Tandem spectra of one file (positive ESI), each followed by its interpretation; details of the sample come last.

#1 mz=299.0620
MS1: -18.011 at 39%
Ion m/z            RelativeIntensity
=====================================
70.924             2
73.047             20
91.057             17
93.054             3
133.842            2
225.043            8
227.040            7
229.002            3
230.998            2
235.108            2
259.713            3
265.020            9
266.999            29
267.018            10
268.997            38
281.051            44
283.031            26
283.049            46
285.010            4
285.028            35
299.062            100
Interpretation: Neutral losses: H2O to 281.051. Small ions: 93.054 C3H9O3+. Elutes at 1 s. CE 35.

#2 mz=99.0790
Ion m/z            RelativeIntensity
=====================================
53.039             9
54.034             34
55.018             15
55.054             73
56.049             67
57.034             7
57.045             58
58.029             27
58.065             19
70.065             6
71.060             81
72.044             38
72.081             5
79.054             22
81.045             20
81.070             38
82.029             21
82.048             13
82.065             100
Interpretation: Best ion formula, uncertain: C6H11O+. The spectrum may be mixed. Elutes at 2 s. CE 35.

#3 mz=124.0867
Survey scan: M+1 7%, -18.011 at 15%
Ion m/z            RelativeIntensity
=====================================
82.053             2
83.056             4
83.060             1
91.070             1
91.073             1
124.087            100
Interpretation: Best ion formula, uncertain: C6H10N3+. Elutes at 0 s. CE 35.

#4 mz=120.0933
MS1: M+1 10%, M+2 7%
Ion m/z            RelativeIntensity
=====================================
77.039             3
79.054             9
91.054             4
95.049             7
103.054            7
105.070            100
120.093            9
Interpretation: Small ions: 105.070 C8H9+, 79.054 C6H7+. Elutes at 1 s. CE 35.

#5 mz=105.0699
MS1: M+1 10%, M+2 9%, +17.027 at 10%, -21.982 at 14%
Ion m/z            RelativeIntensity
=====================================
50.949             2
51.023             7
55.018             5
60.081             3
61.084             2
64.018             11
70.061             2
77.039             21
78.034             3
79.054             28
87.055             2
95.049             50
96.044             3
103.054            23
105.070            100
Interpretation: Ion formula C8H9+; adduct and structure open. A better scan would help confirm this. Elutes at 2 s. CE 35.

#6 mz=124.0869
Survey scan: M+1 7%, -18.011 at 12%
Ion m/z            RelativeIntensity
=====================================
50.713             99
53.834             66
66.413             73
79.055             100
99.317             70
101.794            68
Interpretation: Ion formula C6H10N3+; adduct and structure open. A better scan would help confirm this. Much of the strong signal is not assigned to this ion. Elutes at 1 s. CE 35.

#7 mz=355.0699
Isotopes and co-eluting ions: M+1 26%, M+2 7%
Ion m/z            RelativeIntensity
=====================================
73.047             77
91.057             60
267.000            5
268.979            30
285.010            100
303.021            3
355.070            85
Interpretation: Reads as siloxane background ion. Confidence 0.95. Elutes at 1 s. CE 35.

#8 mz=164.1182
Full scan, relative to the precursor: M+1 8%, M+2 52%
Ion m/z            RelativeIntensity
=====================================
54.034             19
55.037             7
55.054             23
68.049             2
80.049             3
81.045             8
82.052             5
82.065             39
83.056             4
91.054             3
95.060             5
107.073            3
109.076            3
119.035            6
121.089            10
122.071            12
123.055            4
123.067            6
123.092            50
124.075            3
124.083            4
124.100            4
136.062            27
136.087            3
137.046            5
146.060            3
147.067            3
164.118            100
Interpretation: Best ion formula, uncertain: C9H14N3+. The call may need more than this one scan. Confidence 0.84. Elutes at 2 s. CE 35.
Peaks:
m/z 54.034 C3H4N+ (loss of C6H10N2)
m/z 55.054 C4H7+ (loss of C5H7N3)
m/z 68.049 C4H6N+ (loss of C5H8N2)
m/z 80.049 C5H6N+ (loss of C4H8N2)
m/z 81.045 C4H5N2+ (loss of C5H9N)
m/z 82.065 C5H8N+ (loss of C4H6N2)
m/z 91.054 C7H7+ (loss of C2H7N3)
m/z 95.060 C5H7N2+ (loss of C4H7N)
m/z 109.076 C6H9N2+ (loss of C3H5N)
m/z 121.089 C8H11N+•
m/z 122.071 C6H8N3+ (loss of C3H6)
m/z 123.092 C7H11N2+ (loss of C2H3N)
m/z 136.087 C7H10N3+ (loss of C2H4)
m/z 164.118 precursor

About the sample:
Source: Homo sapiens
Instrument: Thermo Orbitrap Fusion Lumos Tribrid
Study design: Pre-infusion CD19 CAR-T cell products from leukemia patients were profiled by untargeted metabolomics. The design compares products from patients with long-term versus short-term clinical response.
Method: HILIC positive mode
Clinical group: leukemia
Material: pre-infusion CD19 CAR-T cells
Run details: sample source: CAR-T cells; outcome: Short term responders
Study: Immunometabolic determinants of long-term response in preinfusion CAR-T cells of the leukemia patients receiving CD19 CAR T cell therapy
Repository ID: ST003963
